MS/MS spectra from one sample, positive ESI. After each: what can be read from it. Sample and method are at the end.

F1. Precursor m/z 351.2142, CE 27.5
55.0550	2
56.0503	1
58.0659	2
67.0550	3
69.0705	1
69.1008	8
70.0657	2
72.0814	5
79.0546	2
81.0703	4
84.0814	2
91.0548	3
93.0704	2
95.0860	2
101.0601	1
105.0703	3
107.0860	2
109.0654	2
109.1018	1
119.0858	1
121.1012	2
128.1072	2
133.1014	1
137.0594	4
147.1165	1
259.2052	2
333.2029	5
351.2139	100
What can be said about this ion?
Fragments with one fitting formula: 133.1014 C10H13+, 128.1072 C7H14NO+, 121.1012 C9H13+, 119.0858 C9H11+, 109.1018 C8H13+, 109.0654 C7H9O+, 107.0860 C8H11+, 105.0703 C8H9+, 101.0601 C5H9O2+, 95.0860 C7H11+, 93.0704 C7H9+, 91.0548 C7H7+, 84.0814 C5H10N+, 81.0703 C6H9+, 79.0546 C6H7+, 72.0814 C4H10N+, 70.0657 C4H8N+, 69.0705 C5H9+. Often a marker: 91.0548 (benzyl or tropylium), 84.0814 (lysine or pipecolate immonium), 70.0657 (proline immonium); isomers are possible.

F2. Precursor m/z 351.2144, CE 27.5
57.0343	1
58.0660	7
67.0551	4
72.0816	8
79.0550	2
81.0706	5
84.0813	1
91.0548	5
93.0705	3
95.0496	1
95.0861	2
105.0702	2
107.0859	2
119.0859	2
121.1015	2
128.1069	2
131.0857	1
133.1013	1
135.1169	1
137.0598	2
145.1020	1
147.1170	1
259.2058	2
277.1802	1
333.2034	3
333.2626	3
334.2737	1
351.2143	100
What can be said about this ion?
Mass differences fit H2O to 333.2034. Fragments with one fitting formula: 147.1170 C11H15+, 145.1020 C11H13+, 135.1169 C10H15+, 133.1013 C10H13+, 131.0857 C10H11+, 128.1069 C7H14NO+, 121.1015 C9H13+, 119.0859 C9H11+, 107.0859 C8H11+, 105.0702 C8H9+, 95.0861 C7H11+, 95.0496 C6H7O+, 93.0705 C7H9+, 91.0548 C7H7+, 84.0813 C5H10N+, 81.0706 C6H9+. Often a marker: 91.0548 (benzyl or tropylium), 84.0813 (lysine or pipecolate immonium); isomers are possible.

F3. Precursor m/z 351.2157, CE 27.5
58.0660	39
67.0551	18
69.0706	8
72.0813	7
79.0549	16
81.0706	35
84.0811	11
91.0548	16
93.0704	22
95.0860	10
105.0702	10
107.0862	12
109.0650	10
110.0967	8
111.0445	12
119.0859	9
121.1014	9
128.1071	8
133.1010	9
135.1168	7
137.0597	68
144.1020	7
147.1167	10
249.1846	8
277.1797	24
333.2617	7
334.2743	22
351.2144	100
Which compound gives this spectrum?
Fragments with one fitting formula: 147.1167 C11H15+, 144.1020 C7H14NO2+, 135.1168 C10H15+, 133.1010 C10H13+, 128.1071 C7H14NO+, 121.1014 C9H13+, 119.0859 C9H11+, 111.0445 C6H7O2+, 110.0967 C7H12N+, 109.0650 C7H9O+, 107.0862 C8H11+, 105.0702 C8H9+, 95.0860 C7H11+, 93.0704 C7H9+, 91.0548 C7H7+, 84.0811 C5H10N+, 81.0706 C6H9+, 79.0549 C6H7+, 72.0813 C4H10N+. Often a marker: 91.0548 (benzyl or tropylium), 84.0811 (lysine or pipecolate immonium); isomers are possible.

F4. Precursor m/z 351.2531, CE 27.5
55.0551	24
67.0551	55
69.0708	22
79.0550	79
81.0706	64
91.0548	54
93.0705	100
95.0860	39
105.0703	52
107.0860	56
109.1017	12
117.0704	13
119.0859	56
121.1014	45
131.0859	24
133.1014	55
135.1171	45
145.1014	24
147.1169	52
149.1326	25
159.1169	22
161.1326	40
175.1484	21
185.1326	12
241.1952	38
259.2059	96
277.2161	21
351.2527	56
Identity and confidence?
Ion C21H35O4+, likely [M+H]+ of C21H34O4; structure open. Confidence 0.93.
Annotated peaks: 55.0551 C4H7+; 67.0551 C5H7+; 69.0708 C5H9+; 79.0550 C6H7+; 81.0706 C6H9+; 91.0548 C7H7+; 93.0705 C7H9+; 95.0860 C7H11+; 105.0703 C8H9+; 107.0860 C8H11+; 109.1017 C8H13+; 117.0704 C9H9+; 119.0859 C9H11+; 121.1014 C9H13+; 131.0859 C10H11+; 133.1014 C10H13+; 135.1171 C10H15+; 145.1014 C11H13+; 147.1169 C11H15+; 149.1326 C11H17+; 159.1169 C12H15+; 161.1326 C12H17+; 175.1484 C13H19+; 185.1326 C14H17+; 241.1952 C18H25+; 259.2059 C18H27O+; 277.2161 C18H29O2+; 351.2527 C21H35O4+ precursor

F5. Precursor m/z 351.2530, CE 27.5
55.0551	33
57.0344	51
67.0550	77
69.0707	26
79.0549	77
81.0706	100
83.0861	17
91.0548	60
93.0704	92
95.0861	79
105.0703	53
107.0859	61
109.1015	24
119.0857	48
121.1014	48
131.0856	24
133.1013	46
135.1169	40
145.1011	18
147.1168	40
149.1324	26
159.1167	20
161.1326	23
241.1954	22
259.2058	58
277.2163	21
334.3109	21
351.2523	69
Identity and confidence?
Ion C21H35O4+, likely [M+H]+ of C21H34O4; structure open. Confidence 0.92.
Annotated peaks: 55.0551 C4H7+; 57.0344 C3H5O+; 67.0550 C5H7+; 69.0707 C5H9+; 79.0549 C6H7+; 81.0706 C6H9+; 83.0861 C6H11+; 91.0548 C7H7+; 93.0704 C7H9+; 95.0861 C7H11+; 105.0703 C8H9+; 107.0859 C8H11+; 109.1015 C8H13+; 119.0857 C9H11+; 121.1014 C9H13+; 131.0856 C10H11+; 133.1013 C10H13+; 135.1169 C10H15+; 145.1011 C11H13+; 147.1168 C11H15+; 149.1324 C11H17+; 159.1167 C12H15+; 161.1326 C12H17+; 241.1954 C18H25+; 259.2058 C18H27O+; 277.2163 C18H29O2+; 351.2523 C21H35O4+ precursor

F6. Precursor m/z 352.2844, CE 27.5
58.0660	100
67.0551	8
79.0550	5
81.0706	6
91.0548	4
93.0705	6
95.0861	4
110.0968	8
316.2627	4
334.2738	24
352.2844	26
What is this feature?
Ion C21H38NO3+, likely [M+H]+ of C21H37NO3; structure open. Confidence 0.84.
Annotated peaks: 58.0660 C3H8N+; 67.0551 C5H7+; 79.0550 C6H7+; 81.0706 C6H9+; 93.0705 C7H9+; 95.0861 C7H11+; 110.0968 C7H12N+; 334.2738 C21H36NO2+; 352.2844 C21H38NO3+ precursor

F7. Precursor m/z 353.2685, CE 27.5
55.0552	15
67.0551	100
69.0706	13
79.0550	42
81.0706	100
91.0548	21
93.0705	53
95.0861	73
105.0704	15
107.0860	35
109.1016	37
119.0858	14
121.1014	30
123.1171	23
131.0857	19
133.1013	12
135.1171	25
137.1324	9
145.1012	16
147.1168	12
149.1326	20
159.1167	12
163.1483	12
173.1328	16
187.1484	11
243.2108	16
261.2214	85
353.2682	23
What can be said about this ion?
Tentatively the lipid MG 18:3 (C21H36O4, [M+H]+). Confidence 0.57.
Annotated peaks: 55.0552 C4H7+; 67.0551 C5H7+; 69.0706 C5H9+; 79.0550 C6H7+; 81.0706 C6H9+; 91.0548 C7H7+; 93.0705 C7H9+; 95.0861 C7H11+; 105.0704 C8H9+; 107.0860 C8H11+; 109.1016 C8H13+; 119.0858 C9H11+; 121.1014 C9H13+; 123.1171 C9H15+; 131.0857 C10H11+; 133.1013 C10H13+; 135.1171 C10H15+; 137.1324 C10H17+; 145.1012 C11H13+; 147.1168 C11H15+; 149.1326 C11H17+; 159.1167 C12H15+; 163.1483 C12H19+; 173.1328 C13H17+; 187.1484 C14H19+; 243.2108 C18H27+; 261.2214 C18H29O+; 353.2682 C21H37O4+ precursor

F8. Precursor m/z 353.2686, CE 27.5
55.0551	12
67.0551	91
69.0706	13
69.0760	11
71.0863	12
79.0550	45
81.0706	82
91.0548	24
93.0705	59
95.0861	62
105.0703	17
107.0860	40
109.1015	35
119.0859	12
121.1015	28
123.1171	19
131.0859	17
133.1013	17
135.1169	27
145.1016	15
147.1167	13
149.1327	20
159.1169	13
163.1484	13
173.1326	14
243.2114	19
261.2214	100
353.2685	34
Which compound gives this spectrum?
Tentatively the lipid MG 18:3 (C21H36O4, [M+H]+). Confidence 0.57.
Annotated peaks: 55.0551 C4H7+; 67.0551 C5H7+; 69.0706 C5H9+; 71.0863 C5H11+; 79.0550 C6H7+; 81.0706 C6H9+; 91.0548 C7H7+; 93.0705 C7H9+; 95.0861 C7H11+; 105.0703 C8H9+; 107.0860 C8H11+; 109.1015 C8H13+; 119.0859 C9H11+; 121.1015 C9H13+; 123.1171 C9H15+; 131.0859 C10H11+; 133.1013 C10H13+; 135.1169 C10H15+; 145.1016 C11H13+; 147.1167 C11H15+; 149.1327 C11H17+; 159.1169 C12H15+; 163.1484 C12H19+; 173.1326 C13H17+; 243.2114 C18H27+; 261.2214 C18H29O+; 353.2685 C21H37O4+ precursor

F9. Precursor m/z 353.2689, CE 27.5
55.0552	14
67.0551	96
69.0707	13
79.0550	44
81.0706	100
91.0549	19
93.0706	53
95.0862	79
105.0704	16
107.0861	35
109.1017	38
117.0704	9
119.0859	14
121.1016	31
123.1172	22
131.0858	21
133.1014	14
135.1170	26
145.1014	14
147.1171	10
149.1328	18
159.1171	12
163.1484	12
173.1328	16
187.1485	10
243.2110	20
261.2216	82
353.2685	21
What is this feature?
Tentatively the lipid MG 18:3 (C21H36O4, [M+H]+). Confidence 0.57.
Annotated peaks: 55.0552 C4H7+; 67.0551 C5H7+; 69.0707 C5H9+; 79.0550 C6H7+; 81.0706 C6H9+; 91.0549 C7H7+; 93.0706 C7H9+; 95.0862 C7H11+; 105.0704 C8H9+; 107.0861 C8H11+; 109.1017 C8H13+; 117.0704 C9H9+; 119.0859 C9H11+; 121.1016 C9H13+; 123.1172 C9H15+; 131.0858 C10H11+; 133.1014 C10H13+; 135.1170 C10H15+; 145.1014 C11H13+; 147.1171 C11H15+; 149.1328 C11H17+; 159.1171 C12H15+; 163.1484 C12H19+; 173.1328 C13H17+; 187.1485 C14H19+; 243.2110 C18H27+; 261.2216 C18H29O+; 353.2685 C21H37O4+ precursor

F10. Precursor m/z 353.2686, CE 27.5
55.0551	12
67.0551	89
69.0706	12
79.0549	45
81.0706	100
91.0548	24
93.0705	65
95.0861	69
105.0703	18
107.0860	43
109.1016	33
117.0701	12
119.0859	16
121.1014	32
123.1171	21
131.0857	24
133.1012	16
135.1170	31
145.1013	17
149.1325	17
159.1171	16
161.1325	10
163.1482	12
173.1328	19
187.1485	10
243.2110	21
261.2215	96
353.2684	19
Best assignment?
Tentatively the lipid MG 18:3 (C21H36O4, [M+H]+). Confidence 0.57.
Annotated peaks: 55.0551 C4H7+; 67.0551 C5H7+; 69.0706 C5H9+; 79.0549 C6H7+; 81.0706 C6H9+; 91.0548 C7H7+; 93.0705 C7H9+; 95.0861 C7H11+; 105.0703 C8H9+; 107.0860 C8H11+; 109.1016 C8H13+; 117.0701 C9H9+; 119.0859 C9H11+; 121.1014 C9H13+; 123.1171 C9H15+; 131.0857 C10H11+; 133.1012 C10H13+; 135.1170 C10H15+; 145.1013 C11H13+; 149.1325 C11H17+; 159.1171 C12H15+; 161.1325 C12H17+; 163.1482 C12H19+; 173.1328 C13H17+; 187.1485 C14H19+; 243.2110 C18H27+; 261.2215 C18H29O+; 353.2684 C21H37O4+ precursor

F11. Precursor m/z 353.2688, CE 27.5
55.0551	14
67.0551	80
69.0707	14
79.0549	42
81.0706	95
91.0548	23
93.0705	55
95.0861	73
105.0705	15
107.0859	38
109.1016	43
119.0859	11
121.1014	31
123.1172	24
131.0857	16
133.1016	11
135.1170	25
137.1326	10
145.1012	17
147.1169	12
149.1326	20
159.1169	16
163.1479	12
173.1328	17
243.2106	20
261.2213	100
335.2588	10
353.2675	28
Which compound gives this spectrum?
Tentatively the lipid MG 18:3 (C21H36O4, [M+H]+). Confidence 0.57.
Annotated peaks: 55.0551 C4H7+; 67.0551 C5H7+; 69.0707 C5H9+; 79.0549 C6H7+; 81.0706 C6H9+; 91.0548 C7H7+; 93.0705 C7H9+; 95.0861 C7H11+; 105.0705 C8H9+; 107.0859 C8H11+; 109.1016 C8H13+; 119.0859 C9H11+; 121.1014 C9H13+; 123.1172 C9H15+; 131.0857 C10H11+; 133.1016 C10H13+; 135.1170 C10H15+; 137.1326 C10H17+; 145.1012 C11H13+; 147.1169 C11H15+; 149.1326 C11H17+; 159.1169 C12H15+; 163.1479 C12H19+; 173.1328 C13H17+; 243.2106 C18H27+; 261.2213 C18H29O+; 335.2588 C21H35O3+; 353.2675 C21H37O4+ precursor

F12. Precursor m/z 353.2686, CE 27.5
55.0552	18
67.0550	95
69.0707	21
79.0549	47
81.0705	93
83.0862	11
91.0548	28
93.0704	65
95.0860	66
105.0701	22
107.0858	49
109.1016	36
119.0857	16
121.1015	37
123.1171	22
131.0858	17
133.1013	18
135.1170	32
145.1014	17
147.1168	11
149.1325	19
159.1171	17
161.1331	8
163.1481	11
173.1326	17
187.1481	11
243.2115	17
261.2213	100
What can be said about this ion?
Tentatively the lipid MG 18:3 (C21H36O4, [M+H]+). Confidence 0.57.
Annotated peaks: 55.0552 C4H7+; 67.0550 C5H7+; 69.0707 C5H9+; 79.0549 C6H7+; 81.0705 C6H9+; 83.0862 C6H11+; 91.0548 C7H7+; 93.0704 C7H9+; 95.0860 C7H11+; 105.0701 C8H9+; 107.0858 C8H11+; 109.1016 C8H13+; 119.0857 C9H11+; 121.1015 C9H13+; 123.1171 C9H15+; 131.0858 C10H11+; 133.1013 C10H13+; 135.1170 C10H15+; 145.1014 C11H13+; 147.1168 C11H15+; 149.1325 C11H17+; 159.1171 C12H15+; 161.1331 C12H17+; 163.1481 C12H19+; 173.1326 C13H17+; 187.1481 C14H19+; 243.2115 C18H27+; 261.2213 C18H29O+

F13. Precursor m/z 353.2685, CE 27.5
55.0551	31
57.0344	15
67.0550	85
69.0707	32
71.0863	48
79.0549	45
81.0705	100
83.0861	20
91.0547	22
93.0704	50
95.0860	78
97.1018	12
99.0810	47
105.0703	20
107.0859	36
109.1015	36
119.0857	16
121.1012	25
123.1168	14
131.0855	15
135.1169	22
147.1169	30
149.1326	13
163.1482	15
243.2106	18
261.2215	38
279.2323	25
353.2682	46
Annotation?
Tentatively the lipid MG 18:3 (C21H36O4, [M+H]+). Confidence 0.56.
Annotated peaks: 55.0551 C4H7+; 57.0344 C3H5O+; 67.0550 C5H7+; 69.0707 C5H9+; 71.0863 C5H11+; 79.0549 C6H7+; 81.0705 C6H9+; 83.0861 C6H11+; 91.0547 C7H7+; 93.0704 C7H9+; 95.0860 C7H11+; 97.1018 C7H13+; 99.0810 C6H11O+; 105.0703 C8H9+; 107.0859 C8H11+; 109.1015 C8H13+; 119.0857 C9H11+; 121.1012 C9H13+; 123.1168 C9H15+; 131.0855 C10H11+; 135.1169 C10H15+; 147.1169 C11H15+; 149.1326 C11H17+; 163.1482 C12H19+; 243.2106 C18H27+; 261.2215 C18H29O+; 279.2323 C18H31O2+; 353.2682 C21H37O4+ precursor

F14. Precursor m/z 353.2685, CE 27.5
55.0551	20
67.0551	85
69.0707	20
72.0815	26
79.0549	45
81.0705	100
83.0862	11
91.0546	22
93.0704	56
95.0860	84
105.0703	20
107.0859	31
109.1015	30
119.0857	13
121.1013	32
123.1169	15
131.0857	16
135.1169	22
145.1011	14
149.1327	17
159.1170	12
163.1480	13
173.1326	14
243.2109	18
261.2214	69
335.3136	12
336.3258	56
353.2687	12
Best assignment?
Tentatively the lipid MG 18:3 (C21H36O4, [M+H]+). Confidence 0.57.
Annotated peaks: 55.0551 C4H7+; 67.0551 C5H7+; 69.0707 C5H9+; 79.0549 C6H7+; 81.0705 C6H9+; 83.0862 C6H11+; 91.0546 C7H7+; 93.0704 C7H9+; 95.0860 C7H11+; 105.0703 C8H9+; 107.0859 C8H11+; 109.1015 C8H13+; 119.0857 C9H11+; 121.1013 C9H13+; 123.1169 C9H15+; 131.0857 C10H11+; 135.1169 C10H15+; 145.1011 C11H13+; 149.1327 C11H17+; 159.1170 C12H15+; 163.1480 C12H19+; 173.1326 C13H17+; 243.2109 C18H27+; 261.2214 C18H29O+; 353.2687 C21H37O4+ precursor

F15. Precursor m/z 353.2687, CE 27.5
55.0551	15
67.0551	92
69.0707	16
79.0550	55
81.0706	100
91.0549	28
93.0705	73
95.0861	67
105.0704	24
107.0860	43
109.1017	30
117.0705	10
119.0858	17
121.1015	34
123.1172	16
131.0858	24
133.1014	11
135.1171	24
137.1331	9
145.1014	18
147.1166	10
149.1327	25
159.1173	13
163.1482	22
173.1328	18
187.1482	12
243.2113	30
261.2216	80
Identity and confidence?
Tentatively the lipid MG 18:3 (C21H36O4, [M+H]+). Confidence 0.57.
Annotated peaks: 55.0551 C4H7+; 67.0551 C5H7+; 69.0707 C5H9+; 79.0550 C6H7+; 81.0706 C6H9+; 91.0549 C7H7+; 93.0705 C7H9+; 95.0861 C7H11+; 105.0704 C8H9+; 107.0860 C8H11+; 109.1017 C8H13+; 117.0705 C9H9+; 119.0858 C9H11+; 121.1015 C9H13+; 123.1172 C9H15+; 131.0858 C10H11+; 133.1014 C10H13+; 135.1171 C10H15+; 137.1331 C10H17+; 145.1014 C11H13+; 147.1166 C11H15+; 149.1327 C11H17+; 159.1173 C12H15+; 163.1482 C12H19+; 173.1328 C13H17+; 187.1482 C14H19+; 243.2113 C18H27+; 261.2216 C18H29O+
